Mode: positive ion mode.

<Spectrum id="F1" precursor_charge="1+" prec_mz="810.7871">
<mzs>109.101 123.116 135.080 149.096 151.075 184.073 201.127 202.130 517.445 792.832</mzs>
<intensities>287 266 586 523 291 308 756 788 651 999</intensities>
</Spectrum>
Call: Fragments with one fitting formula: 123.116 C9H15+, 109.101 C8H13+. No confident formula. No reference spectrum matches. It comes off at 72.7 min.

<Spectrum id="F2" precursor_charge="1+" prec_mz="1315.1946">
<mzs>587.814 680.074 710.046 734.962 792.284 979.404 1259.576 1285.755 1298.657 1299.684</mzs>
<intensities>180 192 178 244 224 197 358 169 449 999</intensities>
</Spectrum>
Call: Tentative composition C90H156NO4+. Another ion of the same compound would help confirm this. Much of the strong signal is not assigned to this ion. It comes off at 72.8 min.

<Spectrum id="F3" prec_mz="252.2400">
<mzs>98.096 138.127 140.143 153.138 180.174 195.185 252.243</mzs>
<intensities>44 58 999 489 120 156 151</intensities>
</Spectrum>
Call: Ion C15H30N3+, likely [M+H]+ of C15H29N3; structure open. It comes off at 72.8 min.
Assigned peaks: 98.096 = C6H12N+; 138.127 = C9H16N+; 140.143 = C9H18N+; 153.138 = C9H17N2+; 180.174 = C12H22N+; 195.185 = C12H23N2+; 252.243 = C15H30N3+ (precursor)

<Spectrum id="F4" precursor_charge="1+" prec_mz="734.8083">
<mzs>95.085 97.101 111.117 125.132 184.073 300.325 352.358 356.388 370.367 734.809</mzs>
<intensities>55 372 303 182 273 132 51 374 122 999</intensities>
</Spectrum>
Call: Fragments with one fitting formula: 125.132 C9H17+, 111.117 C8H15+, 97.101 C7H13+, 95.085 C7H11+. Ranked ion formulas (unconfirmed): C50H104NO+ 0.42. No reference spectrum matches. It comes off at 72.4 min.

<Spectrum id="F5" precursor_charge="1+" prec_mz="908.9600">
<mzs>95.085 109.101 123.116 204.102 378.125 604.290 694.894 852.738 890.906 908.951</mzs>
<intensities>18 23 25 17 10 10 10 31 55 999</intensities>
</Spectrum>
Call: Fragments with one fitting formula: 123.116 C9H15+, 109.101 C8H13+, 95.085 C7H11+. No confident formula. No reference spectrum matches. It comes off at 73.0 min.

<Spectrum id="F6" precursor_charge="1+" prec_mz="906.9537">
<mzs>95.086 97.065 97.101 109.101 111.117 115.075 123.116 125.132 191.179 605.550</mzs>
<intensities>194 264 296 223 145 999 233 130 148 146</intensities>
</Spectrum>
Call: Fragments with one fitting formula: 125.132 C9H17+, 123.116 C9H15+, 111.117 C8H15+, 109.101 C8H13+, 97.101 C7H13+, 95.086 C7H11+. No confident formula. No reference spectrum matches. It comes off at 73.1 min.

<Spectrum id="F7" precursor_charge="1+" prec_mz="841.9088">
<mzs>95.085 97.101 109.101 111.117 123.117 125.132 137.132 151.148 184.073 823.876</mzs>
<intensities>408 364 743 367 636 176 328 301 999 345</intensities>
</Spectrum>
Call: Fragments with one fitting formula: 151.148 C11H19+, 137.132 C10H17+, 125.132 C9H17+, 123.117 C9H15+, 111.117 C8H15+, 109.101 C8H13+, 97.101 C7H13+, 95.085 C7H11+. No confident formula. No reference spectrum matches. It comes off at 73.0 min.

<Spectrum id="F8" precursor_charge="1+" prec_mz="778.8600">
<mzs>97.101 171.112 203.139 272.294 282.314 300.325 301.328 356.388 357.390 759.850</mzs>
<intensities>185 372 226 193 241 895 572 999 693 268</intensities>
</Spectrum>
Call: Fragments with one fitting formula: 97.101 C7H13+. No confident formula. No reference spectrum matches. It comes off at 73.2 min.

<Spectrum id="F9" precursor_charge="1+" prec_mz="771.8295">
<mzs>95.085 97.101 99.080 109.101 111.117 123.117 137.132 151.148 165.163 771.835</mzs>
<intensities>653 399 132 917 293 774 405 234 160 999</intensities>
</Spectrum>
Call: Fragments with one fitting formula: 165.163 C12H21+, 151.148 C11H19+, 137.132 C10H17+, 123.117 C9H15+, 111.117 C8H15+, 109.101 C8H13+, 97.101 C7H13+, 95.085 C7H11+. No confident formula. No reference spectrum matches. It comes off at 73.2 min.

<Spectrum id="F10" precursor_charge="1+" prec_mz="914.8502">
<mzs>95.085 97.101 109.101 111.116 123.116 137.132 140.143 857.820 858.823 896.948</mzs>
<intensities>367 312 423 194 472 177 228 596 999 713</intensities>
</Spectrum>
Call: Tentative composition C59H112NO5+. A better scan would help confirm this. It comes off at 72.9 min.
Assigned peaks: 95.085 = C7H11+; 97.101 = C7H13+; 109.101 = C8H13+; 111.116 = C8H15+; 123.116 = C9H15+; 137.132 = C10H17+; 140.143 = C9H18N+; 857.820 = C56H107NO4+•; 858.823 = C56H108NO4+
Candidates for C59H111NO5 [M+H]+, with the chance of each: CCCCCCC=CCC=CCCCCCCCC(=O)OCCCCCC=CCCCCCCCC(=O)NC(CO)C(O)CCCCCCCCCCCCCCCCCCCCCC (0.05); CCCCCC=CCC=CCCCCCCCC(=O)OCCCCCCC=CCCCCCCCCCC(=O)NC(CO)C(O)CCCCCCCCCCCCCCCCCCCC (0.04); CCCCCC=CCC=CCCCCCCCC(=O)OCCCCCCCCCC=CCCCCCCCC(=O)NC(CO)C(O)CCCCCCCCCCCCCCCCCCC (0.04); CCCCCCC=CCC=CCCCCCCCC(=O)OCCCCCCCCCC=CCCCCCCCC(=O)NC(CO)C(O)CCCCCCCCCCCCCCCCCC (0.04); CCCCCCC=CCC=CCCCCCCCC(=O)OCCCCCCC=CCCCCCCCCCC(=O)NC(CO)C(O)CCCCCCCCCCCCCCCCCCC (0.03); other (0.80)

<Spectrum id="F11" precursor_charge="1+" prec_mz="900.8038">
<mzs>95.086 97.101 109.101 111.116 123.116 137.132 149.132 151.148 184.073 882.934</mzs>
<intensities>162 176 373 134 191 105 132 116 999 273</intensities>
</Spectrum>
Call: Fragments with one fitting formula: 151.148 C11H19+, 149.132 C11H17+, 137.132 C10H17+, 123.116 C9H15+, 111.116 C8H15+, 109.101 C8H13+, 97.101 C7H13+, 95.086 C7H11+. No confident formula. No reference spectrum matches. It comes off at 73.6 min.

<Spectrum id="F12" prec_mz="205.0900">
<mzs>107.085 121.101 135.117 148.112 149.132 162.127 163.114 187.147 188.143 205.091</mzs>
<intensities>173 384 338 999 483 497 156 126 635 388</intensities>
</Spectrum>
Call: No confident formula. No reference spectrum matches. It comes off at 73.7 min.

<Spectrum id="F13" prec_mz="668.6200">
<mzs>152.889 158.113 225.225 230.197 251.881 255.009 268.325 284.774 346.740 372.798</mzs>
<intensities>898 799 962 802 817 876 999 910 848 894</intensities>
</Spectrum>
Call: Tentative composition C41H82NO5+. A better scan would help confirm this. It comes off at 72.7 min.

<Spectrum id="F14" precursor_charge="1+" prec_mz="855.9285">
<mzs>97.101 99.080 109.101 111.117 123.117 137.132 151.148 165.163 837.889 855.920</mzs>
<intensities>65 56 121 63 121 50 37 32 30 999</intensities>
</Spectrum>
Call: Fragments with one fitting formula: 165.163 C12H21+, 151.148 C11H19+, 137.132 C10H17+, 123.117 C9H15+, 111.117 C8H15+, 109.101 C8H13+, 97.101 C7H13+. No confident formula. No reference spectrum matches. It comes off at 73.2 min.

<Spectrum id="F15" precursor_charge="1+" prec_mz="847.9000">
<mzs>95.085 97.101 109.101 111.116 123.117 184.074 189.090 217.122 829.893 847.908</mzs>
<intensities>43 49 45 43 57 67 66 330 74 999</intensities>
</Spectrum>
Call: Losses from the precursor: H2O to 829.893. Fragments with one fitting formula: 123.117 C9H15+, 111.116 C8H15+, 109.101 C8H13+, 97.101 C7H13+, 95.085 C7H11+. No confident formula. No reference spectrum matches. It comes off at 72.5 min.

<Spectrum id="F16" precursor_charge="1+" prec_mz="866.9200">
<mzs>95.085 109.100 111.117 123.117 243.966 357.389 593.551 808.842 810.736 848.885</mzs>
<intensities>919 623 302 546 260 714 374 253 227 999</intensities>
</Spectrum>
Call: Fragments with one fitting formula: 123.117 C9H15+, 111.117 C8H15+, 109.100 C8H13+, 95.085 C7H11+. No confident formula. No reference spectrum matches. It comes off at 72.5 min.

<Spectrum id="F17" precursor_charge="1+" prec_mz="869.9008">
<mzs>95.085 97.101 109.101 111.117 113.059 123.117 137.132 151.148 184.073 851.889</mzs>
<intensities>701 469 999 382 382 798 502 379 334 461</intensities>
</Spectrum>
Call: Losses from the precursor: H2O to 851.889. Fragments with one fitting formula: 151.148 C11H19+, 137.132 C10H17+, 123.117 C9H15+, 111.117 C8H15+, 109.101 C8H13+, 97.101 C7H13+, 95.085 C7H11+. No confident formula. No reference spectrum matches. It comes off at 72.9 min.

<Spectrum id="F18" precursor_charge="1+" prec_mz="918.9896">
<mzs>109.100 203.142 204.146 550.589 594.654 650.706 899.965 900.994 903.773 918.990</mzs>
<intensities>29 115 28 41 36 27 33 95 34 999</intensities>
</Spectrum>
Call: Fragments with one fitting formula: 109.100 C8H13+. No confident formula. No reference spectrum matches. It comes off at 73.6 min.

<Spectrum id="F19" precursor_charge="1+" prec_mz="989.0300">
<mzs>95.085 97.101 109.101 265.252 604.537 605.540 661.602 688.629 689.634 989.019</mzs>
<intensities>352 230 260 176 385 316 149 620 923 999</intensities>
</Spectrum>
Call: Fragments with one fitting formula: 109.101 C8H13+, 97.101 C7H13+, 95.085 C7H11+. No confident formula. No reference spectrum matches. It comes off at 73.3 min.

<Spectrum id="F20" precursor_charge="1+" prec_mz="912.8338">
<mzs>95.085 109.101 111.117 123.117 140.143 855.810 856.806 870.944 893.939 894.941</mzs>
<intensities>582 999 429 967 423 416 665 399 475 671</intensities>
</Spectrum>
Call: Fragments with one fitting formula: 140.143 C9H18N+, 123.117 C9H15+, 111.117 C8H15+, 109.101 C8H13+, 95.085 C7H11+. No confident formula. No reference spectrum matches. It comes off at 72.7 min.

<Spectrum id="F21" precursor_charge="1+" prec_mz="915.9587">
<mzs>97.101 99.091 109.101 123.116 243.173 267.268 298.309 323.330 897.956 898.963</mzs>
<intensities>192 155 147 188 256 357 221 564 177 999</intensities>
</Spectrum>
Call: Fragments with one fitting formula: 123.116 C9H15+, 109.101 C8H13+, 99.091 C5H11N2+, 97.101 C7H13+. No confident formula. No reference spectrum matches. It comes off at 73.3 min.

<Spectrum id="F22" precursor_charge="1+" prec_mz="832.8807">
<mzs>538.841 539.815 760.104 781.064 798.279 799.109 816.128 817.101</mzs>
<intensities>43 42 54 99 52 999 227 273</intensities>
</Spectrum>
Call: Tentative composition C56H114NO2+. A better scan would help confirm this. Much of the strong signal is not assigned to this ion. It comes off at 72.7 min.

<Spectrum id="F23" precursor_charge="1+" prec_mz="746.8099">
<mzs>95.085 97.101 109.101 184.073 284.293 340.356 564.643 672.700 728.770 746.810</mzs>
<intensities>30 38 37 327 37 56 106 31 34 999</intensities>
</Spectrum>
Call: Fragments with one fitting formula: 109.101 C8H13+, 97.101 C7H13+, 95.085 C7H11+. No confident formula. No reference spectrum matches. It comes off at 72.8 min.

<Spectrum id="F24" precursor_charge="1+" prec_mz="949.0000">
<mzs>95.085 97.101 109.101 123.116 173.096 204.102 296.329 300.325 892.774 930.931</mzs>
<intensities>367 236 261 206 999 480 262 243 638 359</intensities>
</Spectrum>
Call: Fragments with one fitting formula: 123.116 C9H15+, 109.101 C8H13+, 97.101 C7H13+, 95.085 C7H11+. No confident formula. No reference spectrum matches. It comes off at 73.1 min.

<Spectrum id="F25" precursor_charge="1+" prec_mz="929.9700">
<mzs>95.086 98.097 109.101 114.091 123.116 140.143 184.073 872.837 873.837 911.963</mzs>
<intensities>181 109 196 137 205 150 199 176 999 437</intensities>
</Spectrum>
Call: Losses from the precursor: H2O to 911.963. Fragments with one fitting formula: 140.143 C9H18N+, 123.116 C9H15+, 109.101 C8H13+, 98.097 C6H12N+, 95.086 C7H11+. No confident formula. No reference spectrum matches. It comes off at 73.2 min.

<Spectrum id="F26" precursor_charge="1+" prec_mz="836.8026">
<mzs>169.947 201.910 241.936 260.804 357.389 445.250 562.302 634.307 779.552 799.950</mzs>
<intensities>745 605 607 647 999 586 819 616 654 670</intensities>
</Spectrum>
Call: Tentative composition C53H106NO5+. A better scan would help confirm this. It comes off at 72.6 min.

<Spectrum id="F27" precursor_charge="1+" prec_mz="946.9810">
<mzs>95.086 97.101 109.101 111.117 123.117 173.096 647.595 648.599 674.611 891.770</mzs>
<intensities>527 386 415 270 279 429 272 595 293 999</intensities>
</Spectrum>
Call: Fragments with one fitting formula: 123.117 C9H15+, 111.117 C8H15+, 109.101 C8H13+, 97.101 C7H13+, 95.086 C7H11+. No confident formula. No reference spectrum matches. It comes off at 73.1 min.

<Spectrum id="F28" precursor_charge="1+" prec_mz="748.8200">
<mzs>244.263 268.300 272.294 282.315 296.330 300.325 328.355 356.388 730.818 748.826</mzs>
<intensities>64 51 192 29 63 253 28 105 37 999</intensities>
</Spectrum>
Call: Ranked ion formulas (unconfirmed): C51H106NO+ 0.35. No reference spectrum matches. It comes off at 72.8 min.

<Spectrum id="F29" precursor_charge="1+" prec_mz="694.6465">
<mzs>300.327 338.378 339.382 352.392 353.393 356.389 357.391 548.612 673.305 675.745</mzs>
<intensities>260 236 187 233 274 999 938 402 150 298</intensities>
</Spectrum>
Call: Tentative composition C47H84NO2+. It comes off at 73.4 min.

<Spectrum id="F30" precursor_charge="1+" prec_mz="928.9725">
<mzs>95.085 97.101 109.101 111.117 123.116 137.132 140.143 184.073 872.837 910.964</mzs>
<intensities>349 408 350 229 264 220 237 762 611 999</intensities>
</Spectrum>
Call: Losses from the precursor: H2O to 910.964. Fragments with one fitting formula: 140.143 C9H18N+, 137.132 C10H17+, 123.116 C9H15+, 111.117 C8H15+, 109.101 C8H13+, 97.101 C7H13+, 95.085 C7H11+. No confident formula. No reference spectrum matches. It comes off at 73.5 min.

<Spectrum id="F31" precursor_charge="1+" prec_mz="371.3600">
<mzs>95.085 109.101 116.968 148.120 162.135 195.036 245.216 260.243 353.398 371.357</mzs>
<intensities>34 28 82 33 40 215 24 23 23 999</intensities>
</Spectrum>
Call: Fragments with one fitting formula: 109.101 C8H13+, 95.085 C7H11+. No confident formula. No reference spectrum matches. It comes off at 73.5 min.

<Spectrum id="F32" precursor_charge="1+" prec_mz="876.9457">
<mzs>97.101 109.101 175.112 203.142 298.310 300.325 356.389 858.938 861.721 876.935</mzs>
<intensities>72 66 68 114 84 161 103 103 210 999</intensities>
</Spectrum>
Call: Losses from the precursor: H2O to 858.938. Fragments with one fitting formula: 109.101 C8H13+, 97.101 C7H13+. No confident formula. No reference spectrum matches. It comes off at 72.9 min.

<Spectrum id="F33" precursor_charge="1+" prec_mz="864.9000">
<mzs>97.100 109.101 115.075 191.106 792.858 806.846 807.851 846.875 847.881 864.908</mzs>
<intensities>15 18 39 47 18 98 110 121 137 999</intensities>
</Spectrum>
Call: Fragments with one fitting formula: 109.101 C8H13+, 97.100 C7H13+. No confident formula. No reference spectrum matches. It comes off at 72.8 min.

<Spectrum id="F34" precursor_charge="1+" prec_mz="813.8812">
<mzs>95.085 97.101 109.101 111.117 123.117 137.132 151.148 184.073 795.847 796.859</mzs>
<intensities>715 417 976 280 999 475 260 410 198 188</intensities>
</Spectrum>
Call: Losses from the precursor: NH3 to 796.859. Fragments with one fitting formula: 151.148 C11H19+, 137.132 C10H17+, 123.117 C9H15+, 111.117 C8H15+, 109.101 C8H13+, 97.101 C7H13+, 95.085 C7H11+. No confident formula. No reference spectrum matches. It comes off at 73.1 min.

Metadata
Sample origin: Homo sapiens
Acquired on: LTQ Orbitrap Velos
Study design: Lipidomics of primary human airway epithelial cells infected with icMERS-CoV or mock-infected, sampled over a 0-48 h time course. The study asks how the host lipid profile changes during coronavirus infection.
Material: primary human airway epithelial cells
Method: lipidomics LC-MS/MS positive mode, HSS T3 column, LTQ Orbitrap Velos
Treatment: icMERS-CoV infection
Time: 24 h
Study: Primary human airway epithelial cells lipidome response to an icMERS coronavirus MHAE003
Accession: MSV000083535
